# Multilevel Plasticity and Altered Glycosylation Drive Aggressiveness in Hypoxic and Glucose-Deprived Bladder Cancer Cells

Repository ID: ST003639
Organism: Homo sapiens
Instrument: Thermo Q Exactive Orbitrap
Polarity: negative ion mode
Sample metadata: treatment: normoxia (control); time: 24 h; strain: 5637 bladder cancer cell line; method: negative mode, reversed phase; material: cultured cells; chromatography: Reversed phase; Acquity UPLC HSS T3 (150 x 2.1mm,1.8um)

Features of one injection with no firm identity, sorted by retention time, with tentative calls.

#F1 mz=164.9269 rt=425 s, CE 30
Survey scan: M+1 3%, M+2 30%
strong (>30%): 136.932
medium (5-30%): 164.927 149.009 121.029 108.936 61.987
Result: Likely inorganic or metal-containing ion. Confidence 0.80.

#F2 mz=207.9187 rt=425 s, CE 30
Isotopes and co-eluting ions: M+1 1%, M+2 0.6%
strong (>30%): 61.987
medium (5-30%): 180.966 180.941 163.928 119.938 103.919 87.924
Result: Likely inorganic or metal-containing ion. Confidence 0.80.

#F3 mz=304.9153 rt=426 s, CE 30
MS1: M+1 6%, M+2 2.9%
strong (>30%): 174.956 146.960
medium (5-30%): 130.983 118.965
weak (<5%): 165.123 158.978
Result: Likely inorganic or metal-containing ion. Confidence 0.80.

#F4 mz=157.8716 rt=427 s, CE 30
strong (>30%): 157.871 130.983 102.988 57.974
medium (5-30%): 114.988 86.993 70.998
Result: Likely inorganic or metal-containing ion. Confidence 0.80.

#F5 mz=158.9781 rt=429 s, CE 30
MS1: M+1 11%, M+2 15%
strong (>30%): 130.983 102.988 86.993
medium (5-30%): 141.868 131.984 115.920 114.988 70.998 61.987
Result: Mass differences fit CO to 130.983, CO2 to 114.988. Formula: undetermined. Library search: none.

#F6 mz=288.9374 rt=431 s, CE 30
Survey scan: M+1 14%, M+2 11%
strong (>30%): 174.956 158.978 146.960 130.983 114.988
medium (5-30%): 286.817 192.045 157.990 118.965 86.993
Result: Likely inorganic or metal-containing ion. Confidence 0.80.

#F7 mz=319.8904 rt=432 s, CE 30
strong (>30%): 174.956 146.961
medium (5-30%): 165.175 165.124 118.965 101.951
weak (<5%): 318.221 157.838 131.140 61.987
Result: Likely inorganic or metal-containing ion. Confidence 0.80.

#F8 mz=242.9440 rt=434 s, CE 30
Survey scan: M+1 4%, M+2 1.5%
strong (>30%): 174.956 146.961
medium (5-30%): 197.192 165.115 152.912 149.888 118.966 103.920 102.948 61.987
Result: Likely inorganic or metal-containing ion. A better scan would help confirm this. Confidence 0.78.

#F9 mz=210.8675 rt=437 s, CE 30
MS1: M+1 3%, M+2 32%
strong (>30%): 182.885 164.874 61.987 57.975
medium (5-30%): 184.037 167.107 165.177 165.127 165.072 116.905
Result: Likely inorganic or metal-containing ion. Confidence 0.80.

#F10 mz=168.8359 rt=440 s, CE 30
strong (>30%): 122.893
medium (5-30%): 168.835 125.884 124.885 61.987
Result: Likely inorganic or metal-containing ion. Confidence 0.80. The spectrum may be mixed.

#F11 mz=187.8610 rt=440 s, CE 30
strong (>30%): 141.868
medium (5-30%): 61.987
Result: Likely inorganic or metal-containing ion. Confidence 0.80.

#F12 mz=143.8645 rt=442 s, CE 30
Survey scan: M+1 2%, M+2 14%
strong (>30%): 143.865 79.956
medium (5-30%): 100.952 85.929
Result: Likely inorganic or metal-containing ion. Confidence 0.80.

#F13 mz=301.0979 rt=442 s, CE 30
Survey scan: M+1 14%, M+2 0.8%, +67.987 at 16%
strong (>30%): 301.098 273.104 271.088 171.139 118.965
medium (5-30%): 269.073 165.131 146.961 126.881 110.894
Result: Mass differences fit CO to 273.104, CH2O to 271.088, CH4O to 269.073. Formula: undetermined. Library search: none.

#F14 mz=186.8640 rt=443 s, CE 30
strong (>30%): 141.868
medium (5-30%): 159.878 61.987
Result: Likely inorganic or metal-containing ion. Confidence 0.80. The spectrum may be mixed.

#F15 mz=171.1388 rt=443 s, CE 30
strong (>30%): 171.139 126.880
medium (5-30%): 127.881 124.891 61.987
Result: Likely formula C10H20O2 ([M-H]-, ion C10H19O2-). Much of the strong signal is not assigned to this ion. The spectrum may be mixed.

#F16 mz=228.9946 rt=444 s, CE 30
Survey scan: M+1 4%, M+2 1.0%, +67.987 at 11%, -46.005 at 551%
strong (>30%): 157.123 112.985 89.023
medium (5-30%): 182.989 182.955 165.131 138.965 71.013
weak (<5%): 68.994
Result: Composition C4H3F6O4-; not identified further. A better scan would help confirm this. Much of the strong signal is not assigned to this ion.

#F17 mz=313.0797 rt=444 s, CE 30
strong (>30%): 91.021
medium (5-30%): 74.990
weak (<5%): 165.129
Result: Ranked ion formulas (unconfirmed): C12H17N4O2S2-, score 0.10. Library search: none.

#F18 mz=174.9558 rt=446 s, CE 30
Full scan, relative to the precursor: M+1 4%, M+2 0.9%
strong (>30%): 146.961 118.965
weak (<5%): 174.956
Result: Likely inorganic or metal-containing ion. Confidence 0.80.

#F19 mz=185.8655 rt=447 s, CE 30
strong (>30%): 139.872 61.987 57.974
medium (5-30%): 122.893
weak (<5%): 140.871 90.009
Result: Likely inorganic or metal-containing ion. Confidence 0.80. The spectrum may be mixed.

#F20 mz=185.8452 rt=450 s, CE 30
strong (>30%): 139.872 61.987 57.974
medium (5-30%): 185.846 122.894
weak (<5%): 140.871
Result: Likely inorganic or metal-containing ion. Confidence 0.80. The spectrum may be mixed.

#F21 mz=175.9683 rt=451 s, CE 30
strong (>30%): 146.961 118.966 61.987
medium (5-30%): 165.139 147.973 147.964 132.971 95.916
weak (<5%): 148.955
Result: Likely inorganic or metal-containing ion. Confidence 0.80. The spectrum may be mixed.

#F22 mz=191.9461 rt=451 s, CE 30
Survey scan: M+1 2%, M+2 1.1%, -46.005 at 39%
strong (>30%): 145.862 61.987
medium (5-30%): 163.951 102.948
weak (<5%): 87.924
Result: Likely inorganic or metal-containing ion. Confidence 0.80.

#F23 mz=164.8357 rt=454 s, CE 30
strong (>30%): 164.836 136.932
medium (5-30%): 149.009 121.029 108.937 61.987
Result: Likely inorganic or metal-containing ion. Confidence 0.80. The spectrum may be mixed.

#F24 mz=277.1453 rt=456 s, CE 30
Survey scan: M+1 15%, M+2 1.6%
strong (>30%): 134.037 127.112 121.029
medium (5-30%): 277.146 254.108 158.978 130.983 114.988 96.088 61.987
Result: Likely formula C16H22O4 ([M-H]-, ion C16H21O4-).

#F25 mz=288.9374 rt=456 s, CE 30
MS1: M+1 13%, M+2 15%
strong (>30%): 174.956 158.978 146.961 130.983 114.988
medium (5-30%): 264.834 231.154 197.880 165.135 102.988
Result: Likely inorganic or metal-containing ion. Confidence 0.80.

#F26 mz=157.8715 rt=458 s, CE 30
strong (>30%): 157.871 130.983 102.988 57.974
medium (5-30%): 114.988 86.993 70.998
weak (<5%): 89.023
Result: Likely inorganic or metal-containing ion. Confidence 0.80.

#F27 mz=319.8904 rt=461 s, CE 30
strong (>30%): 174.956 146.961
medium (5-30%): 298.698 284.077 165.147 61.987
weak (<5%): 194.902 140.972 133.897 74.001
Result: Likely inorganic or metal-containing ion. Confidence 0.80.

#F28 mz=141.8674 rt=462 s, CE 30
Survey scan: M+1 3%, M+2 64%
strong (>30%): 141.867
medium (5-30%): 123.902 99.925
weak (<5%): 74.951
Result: Likely inorganic or metal-containing ion. A better scan would help confirm this. Confidence 0.78.

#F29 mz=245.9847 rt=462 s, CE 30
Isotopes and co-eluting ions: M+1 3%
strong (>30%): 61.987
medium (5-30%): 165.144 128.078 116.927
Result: Likely inorganic or metal-containing ion. Confidence 0.65.

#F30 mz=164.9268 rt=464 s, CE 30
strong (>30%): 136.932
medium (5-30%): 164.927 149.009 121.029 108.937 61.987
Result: Likely inorganic or metal-containing ion. Confidence 0.80. The spectrum may be mixed.

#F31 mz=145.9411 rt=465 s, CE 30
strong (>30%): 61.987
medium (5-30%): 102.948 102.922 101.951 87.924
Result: Likely inorganic or metal-containing ion. Confidence 0.80. The spectrum may be mixed.

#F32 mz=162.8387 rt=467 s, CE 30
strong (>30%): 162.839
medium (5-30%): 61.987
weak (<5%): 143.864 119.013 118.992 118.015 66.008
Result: Likely inorganic or metal-containing ion. Confidence 0.80.

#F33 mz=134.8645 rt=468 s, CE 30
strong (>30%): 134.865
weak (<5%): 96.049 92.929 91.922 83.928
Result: Likely inorganic or metal-containing ion. Confidence 0.65.

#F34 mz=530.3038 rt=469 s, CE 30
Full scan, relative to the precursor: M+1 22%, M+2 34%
strong (>30%): 255.234 [C16H31O2-]
medium (5-30%): 480.313 78.958
Result: Likely the lipid LPC 16:0 (C24H50NO7P, [M+Cl]-). Confidence 0.83.
